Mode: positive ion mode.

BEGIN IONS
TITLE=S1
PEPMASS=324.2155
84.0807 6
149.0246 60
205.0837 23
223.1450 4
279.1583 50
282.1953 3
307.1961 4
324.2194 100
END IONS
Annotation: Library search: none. Formula: undetermined. Neutral losses: C2H7N to 279.1583. By mass alone: 84.0807 C5H10N+. Observed at 11.2 min.

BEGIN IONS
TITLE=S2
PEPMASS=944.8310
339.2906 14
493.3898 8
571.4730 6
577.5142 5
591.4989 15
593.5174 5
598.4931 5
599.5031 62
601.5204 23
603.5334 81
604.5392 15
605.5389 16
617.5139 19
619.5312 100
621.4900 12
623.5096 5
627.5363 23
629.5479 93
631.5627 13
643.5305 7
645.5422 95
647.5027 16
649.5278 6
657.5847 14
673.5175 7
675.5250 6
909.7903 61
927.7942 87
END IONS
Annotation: Ion C59H110NO7+, likely [M+NH4]+ of C59H106O7; structure open. Class: Glycerolipids. Confidence 0.96. Observed at 9.9 min.
Fragment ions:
- 339.2906 C21H39O3+
- 493.3898 C30H53O5+
- 571.4730 C37H63O4+
- 591.4989 C37H67O5+
- 593.5174 C37H69O5+
- 599.5031 C39H67O4+
- 601.5204 C39H69O4+
- 603.5334 C39H71O4+
- 617.5139 C39H69O5+
- 619.5312 C39H71O5+
- 627.5363 C41H71O4+
- 629.5479 C41H73O4+
- 631.5627 C41H75O4+
- 643.5305 C41H71O5+
- 645.5422 C41H73O5+
- 657.5847 C43H77O4+
- 909.7903 C59H105O6+ loss of H2O + NH3

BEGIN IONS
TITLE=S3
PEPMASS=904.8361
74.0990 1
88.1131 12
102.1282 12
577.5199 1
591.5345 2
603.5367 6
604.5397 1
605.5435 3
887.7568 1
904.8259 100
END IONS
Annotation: Ion formula C57H110NO6+; adduct and structure open. Class: Glycerolipids. Confidence 0.97. Observed at 10.2 min.
Fragment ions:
- 577.5199 C37H69O4+
- 591.5345 C38H71O4+
- 603.5367 C39H71O4+
- 904.8259 C57H110NO6+ precursor

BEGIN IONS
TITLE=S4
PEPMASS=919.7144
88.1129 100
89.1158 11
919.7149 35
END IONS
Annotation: Ion formula C57H100KO6+; adduct and structure open. This ion alone may not settle the call. Observed at 10.3 min.

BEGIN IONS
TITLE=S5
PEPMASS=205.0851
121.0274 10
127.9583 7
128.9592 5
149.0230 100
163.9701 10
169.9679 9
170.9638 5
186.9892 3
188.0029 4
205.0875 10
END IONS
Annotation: Likely Monobutyl phthalate, CCCCOC(=O)c1ccccc1C(=O)O or a close isomer (C12H14O4, [M+H-H2O]+). Class: Benzene and substituted derivatives. Confidence 0.83. Observed at 11.0 min.
Possible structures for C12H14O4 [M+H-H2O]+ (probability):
- Monobutyl phthalate, CCCCOC(=O)c1ccccc1C(=O)O: 0.39
- other: 0.61
Fragment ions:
- 149.0230 C8H5O3+ loss of C4H8
- 205.0875 C12H13O3+ precursor

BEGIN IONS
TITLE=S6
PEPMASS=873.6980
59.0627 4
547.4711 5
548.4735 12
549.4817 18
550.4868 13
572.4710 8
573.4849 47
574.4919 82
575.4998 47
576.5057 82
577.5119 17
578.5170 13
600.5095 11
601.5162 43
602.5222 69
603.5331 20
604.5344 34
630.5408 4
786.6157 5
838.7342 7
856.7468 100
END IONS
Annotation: Ion formula probably C55H94NaO6+. This ion alone may not settle the call. Confidence 0.76. Observed at 10.0 min.
Fragment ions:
- 575.4998 C35H68NaO4+

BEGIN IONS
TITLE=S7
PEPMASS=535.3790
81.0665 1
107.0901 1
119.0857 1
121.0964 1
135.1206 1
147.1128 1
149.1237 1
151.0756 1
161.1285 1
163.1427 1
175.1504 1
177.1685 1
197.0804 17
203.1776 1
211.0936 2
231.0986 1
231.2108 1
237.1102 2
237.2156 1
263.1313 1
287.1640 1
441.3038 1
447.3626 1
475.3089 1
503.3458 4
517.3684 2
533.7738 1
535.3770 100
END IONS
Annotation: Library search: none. Formula: undetermined. Neutral losses: H2O to 517.3684. By mass alone: 147.1128 C6H15N2O2+, 121.0964 C4H13N2O2+, 119.0857 C9H11+. Observed at 10.0 min.

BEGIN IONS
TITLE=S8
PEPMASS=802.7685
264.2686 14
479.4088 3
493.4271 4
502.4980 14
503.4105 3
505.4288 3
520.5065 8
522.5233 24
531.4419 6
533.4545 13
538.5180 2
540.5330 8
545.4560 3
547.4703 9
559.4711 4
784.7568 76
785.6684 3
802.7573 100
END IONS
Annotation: Ion C52H100NO4+, likely [M+H]+ of C52H99NO4; structure open. Confidence 0.78. Observed at 9.6 min.
Possible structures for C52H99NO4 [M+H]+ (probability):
- CCCCCCCCC=CCCCCCCCC(=O)OCC(NC(=O)CCCCCCCCCCCCCCC)C(O)C=CCCCCCCCCCCCCC: 0.37
- CCCCCCCCC=CCCCCCCCC(=O)NC(COC(=O)CCCCCCCCCCCCCCC)C(O)C=CCCCCCCCCCCCCC: 0.06
- other: 0.57
Fragment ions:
- 264.2686 C18H34N+
- 493.4271 C31H57O4+
- 502.4980 C34H64NO+
- 520.5065 C34H66NO2+
- 522.5233 C34H68NO2+
- 533.4545 C34H61O4+
- 540.5330 C34H70NO3+
- 547.4703 C35H63O4+
- 784.7568 C52H98NO3+ loss of H2O
- 802.7573 C52H100NO4+ precursor

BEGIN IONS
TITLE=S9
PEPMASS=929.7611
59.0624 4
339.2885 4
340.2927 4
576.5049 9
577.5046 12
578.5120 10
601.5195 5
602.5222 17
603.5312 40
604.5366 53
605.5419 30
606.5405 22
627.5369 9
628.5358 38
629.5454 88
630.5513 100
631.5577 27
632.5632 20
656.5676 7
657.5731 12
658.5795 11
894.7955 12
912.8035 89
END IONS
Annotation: Ion formula C59H102NaO6+; adduct and structure open. This ion alone may not settle the call. Observed at 10.5 min.

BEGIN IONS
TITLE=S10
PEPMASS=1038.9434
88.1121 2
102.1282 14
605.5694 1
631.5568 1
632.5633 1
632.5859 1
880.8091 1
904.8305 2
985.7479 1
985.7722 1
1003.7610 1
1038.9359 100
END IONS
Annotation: Ion formula probably C67H124NO6+. Confidence 0.51. Observed at 10.8 min.
Fragment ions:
- 605.5694 C43H73O+
- 632.5633 C40H74NO4+
- 632.5859 C37H78NO6+
- 880.8091 C58H106NO4+ loss of C9H18O2
- 904.8305 C57H110NO6+ loss of C10H14
- 1038.9359 C67H124NO6+ precursor

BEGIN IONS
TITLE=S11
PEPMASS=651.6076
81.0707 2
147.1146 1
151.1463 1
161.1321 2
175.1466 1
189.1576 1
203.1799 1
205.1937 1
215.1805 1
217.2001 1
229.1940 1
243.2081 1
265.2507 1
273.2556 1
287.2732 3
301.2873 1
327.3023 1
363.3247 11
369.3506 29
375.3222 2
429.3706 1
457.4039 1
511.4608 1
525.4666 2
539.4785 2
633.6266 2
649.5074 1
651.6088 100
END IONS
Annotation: A weak lead: CE 18:1, C45H78O2, [M+H]+. Confidence 0.58. Observed at 10.9 min.
Fragment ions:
- 81.0707 C6H9+
- 161.1321 C12H17+
- 203.1799 C15H23+
- 287.2732 C21H35+
- 363.3247 C24H43O2+
- 369.3506 C27H45+
- 525.4666 C36H61O2+ loss of C9H18
- 651.6088 C45H79O2+ precursor

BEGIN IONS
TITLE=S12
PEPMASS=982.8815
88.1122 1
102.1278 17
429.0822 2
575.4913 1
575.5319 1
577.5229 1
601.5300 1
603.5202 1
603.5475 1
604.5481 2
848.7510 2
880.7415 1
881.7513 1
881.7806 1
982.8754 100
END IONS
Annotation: Ion formula probably C63H116NO6+. Confidence 0.75. Observed at 10.3 min.
Fragment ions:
- 604.5481 C35H74NO6+
- 982.8754 C63H116NO6+ precursor

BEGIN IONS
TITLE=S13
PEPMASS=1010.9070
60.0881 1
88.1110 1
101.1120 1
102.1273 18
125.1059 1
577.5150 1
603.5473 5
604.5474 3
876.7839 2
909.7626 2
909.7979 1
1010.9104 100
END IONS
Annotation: Ion formula probably C65H120NO6+. This scan alone may not settle the call. Confidence 0.79. Observed at 10.6 min.

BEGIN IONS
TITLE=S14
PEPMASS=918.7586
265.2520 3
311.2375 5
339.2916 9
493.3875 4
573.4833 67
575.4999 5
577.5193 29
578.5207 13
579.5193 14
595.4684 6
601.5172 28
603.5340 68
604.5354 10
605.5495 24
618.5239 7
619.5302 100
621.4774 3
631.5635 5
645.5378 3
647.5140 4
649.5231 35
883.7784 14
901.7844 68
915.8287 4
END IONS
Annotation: Ion C59H100NO6+, likely [M+NH4]+ of C59H96O6; structure open. Class: Glycerolipids. Confidence 0.89. Observed at 10.0 min.
Fragment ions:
- 311.2375 C22H31O+
- 493.3875 C30H53O5+
- 577.5193 C37H69O4+
- 601.5172 C39H69O4+
- 603.5340 C39H71O4+
- 605.5495 C39H73O4+
- 618.5239 C42H68NO2+
- 619.5302 C39H71O5+
- 631.5635 C41H75O4+
- 649.5231 C43H69O4+

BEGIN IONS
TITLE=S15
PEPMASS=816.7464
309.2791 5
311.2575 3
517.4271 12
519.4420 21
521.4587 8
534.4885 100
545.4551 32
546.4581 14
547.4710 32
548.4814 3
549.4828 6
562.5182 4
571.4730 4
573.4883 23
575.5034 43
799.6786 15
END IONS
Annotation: Ion formula probably C52H98NO5+. Confidence 0.56. Observed at 9.6 min.
Fragment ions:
- 309.2791 C20H37O2+
- 517.4271 C33H57O4+
- 519.4420 C33H59O4+
- 521.4587 C33H61O4+
- 534.4885 C34H64NO3+
- 545.4551 C35H61O4+
- 547.4710 C35H63O4+
- 573.4883 C37H65O4+
- 575.5034 C37H67O4+

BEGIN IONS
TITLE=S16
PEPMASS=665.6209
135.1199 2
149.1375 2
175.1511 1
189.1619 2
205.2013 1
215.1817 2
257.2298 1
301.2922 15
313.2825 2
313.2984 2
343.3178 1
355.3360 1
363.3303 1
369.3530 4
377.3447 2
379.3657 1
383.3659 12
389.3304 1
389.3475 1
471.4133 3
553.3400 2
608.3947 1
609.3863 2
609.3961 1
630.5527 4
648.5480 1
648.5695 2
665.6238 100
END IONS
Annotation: Ion formula probably C46H81O2+. This scan alone may not settle the call. Observed at 11.1 min.

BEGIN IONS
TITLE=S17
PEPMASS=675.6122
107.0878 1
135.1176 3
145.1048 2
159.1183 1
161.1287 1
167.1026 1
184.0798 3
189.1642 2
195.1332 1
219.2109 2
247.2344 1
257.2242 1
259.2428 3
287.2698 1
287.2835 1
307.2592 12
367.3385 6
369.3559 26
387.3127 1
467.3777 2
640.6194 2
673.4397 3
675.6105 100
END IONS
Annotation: Ion formula probably C47H79O2+. This scan alone may not settle the call. Observed at 10.8 min.

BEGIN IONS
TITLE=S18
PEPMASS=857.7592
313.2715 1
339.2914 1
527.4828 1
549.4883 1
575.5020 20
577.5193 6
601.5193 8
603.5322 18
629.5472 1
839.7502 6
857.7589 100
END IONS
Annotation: Ion formula probably C55H101O6+. Observed at 10.4 min.
Fragment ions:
- 339.2914 C21H39O3+
- 527.4828 C36H63O2+
- 575.5020 C37H67O4+
- 577.5193 C37H69O4+
- 601.5193 C39H69O4+
- 603.5322 C39H71O4+
- 629.5472 C41H73O4+
- 839.7502 C55H99O5+ loss of H2O
- 857.7589 C55H101O6+ precursor

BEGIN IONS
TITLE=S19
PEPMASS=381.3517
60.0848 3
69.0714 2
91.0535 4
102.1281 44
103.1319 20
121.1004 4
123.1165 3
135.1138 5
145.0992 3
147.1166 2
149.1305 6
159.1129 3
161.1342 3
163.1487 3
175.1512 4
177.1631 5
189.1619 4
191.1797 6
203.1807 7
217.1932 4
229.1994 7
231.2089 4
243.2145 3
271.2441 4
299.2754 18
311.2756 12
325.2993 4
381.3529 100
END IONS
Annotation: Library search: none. Formula: undetermined. By mass alone: 163.1487 C12H19+, 147.1166 C11H15+, 123.1165 C9H15+, 121.1004 C9H13+, 102.1281 C6H16N+, 91.0535 C7H7+. Observed at 10.8 min.

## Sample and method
Species: Homo sapiens
Medium: delipidated serum DMEM
Material: cells
Treatment: BSA-oleic acid
Dose: 200 uM
Time: 24 hours
Genotype: TM6SF2 E167K overexpression
Method: positive mode QTOF
Strain: HuH-7_Lok
Project: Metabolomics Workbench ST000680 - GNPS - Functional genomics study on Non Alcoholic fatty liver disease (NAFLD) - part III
